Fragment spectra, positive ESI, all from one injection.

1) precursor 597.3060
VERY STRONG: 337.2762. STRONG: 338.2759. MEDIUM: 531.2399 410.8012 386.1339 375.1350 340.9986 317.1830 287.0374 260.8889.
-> Tentative composition C27H50O12P+. A better scan would help confirm this. Elutes at 366 s.

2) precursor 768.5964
VERY STRONG: 750.5878 [C44H80NO8+ (H2O lost)]. STRONG: 768.5927 [precursor] 751.5922 [C44H81NO8+•] 732.5807 631.5660 [C41H75O4+ (C3H7NO5 lost)] 475.3808 474.3787 [C26H52NO6+]. MEDIUM: 748.5588 628.4772 [C35H66NO8+ (C9H16O lost)] 472.3710.
-> Tentative composition C44H82NO9+. Elutes at 550 s.

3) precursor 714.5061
VERY STRONG: 577.5173 [C37H69O4+ (C2H4NO4P lost)]. MEDIUM: 578.5310 576.5059 575.4973 574.4917 573.4872 [C37H65O4+ (C2H8NO4P lost)] 334.1611 [C11H29NO8P+] 313.2731 [C19H37O3+] 239.2345. WEAK: 327.2898.
-> Tentative composition C39H73NO8P+. Elutes at 539 s.

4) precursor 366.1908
VERY STRONG: 242.1017 [C11H16NO5+ (C8H12O lost)] 234.1129 [C13H16NO3+ (C6H12O3 lost)]. STRONG: 243.1064 224.0909 [C11H14NO4+ (C8H14O2 lost)] 198.1116 [C10H16NO3+ (C9H12O3 lost)]. MEDIUM: 319.8719 266.2470 252.1234 [C13H18NO4+ (C6H10O2 lost)] 247.1295 180.1043.
-> Likely formula C19H27NO6 ([M+H]+, ion C19H28NO6+). Elutes at 353 s.

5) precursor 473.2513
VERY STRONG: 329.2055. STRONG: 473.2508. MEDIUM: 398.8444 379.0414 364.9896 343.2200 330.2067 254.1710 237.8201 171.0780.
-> Tentative composition C25H38NaO7+. Another ion of the same compound would help confirm this. Some main peaks are unassigned, so the spectrum may be mixed. Elutes at 292 s.

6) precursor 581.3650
VERY STRONG: 270.1442 [C12H20N3O4+]. MEDIUM: 383.2273 [C18H31N4O5+ (C10H18N2O2 lost)] 355.2350 337.2289 331.2239 301.1418 297.2092 296.1949 242.1502 [C11H20N3O3+] 214.1160.
-> Tentative composition C28H49N6O7+. Elutes at 423 s.

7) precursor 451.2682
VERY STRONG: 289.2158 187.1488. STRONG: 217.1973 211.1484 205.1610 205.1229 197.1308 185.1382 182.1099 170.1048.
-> Tentative composition C25H39O7+. Elutes at 292 s.

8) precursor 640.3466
VERY STRONG: 337.2734 [C21H37O3+]. STRONG: 338.2771. MEDIUM: 638.4166 583.3632 565.2238 540.9940 538.2894 317.2127 306.2802 [C20H36NO+] 294.0697.
-> Ion formula C29H55NO12P+; adduct and structure open. A better scan would help confirm this. Elutes at 367 s.

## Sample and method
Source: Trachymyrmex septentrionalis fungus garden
MS platform: maXis
Extract: dichloromethane/methanol
Material: fungus garden
Method: C18 reversed phase, ESI, maXis Q-TOF
Data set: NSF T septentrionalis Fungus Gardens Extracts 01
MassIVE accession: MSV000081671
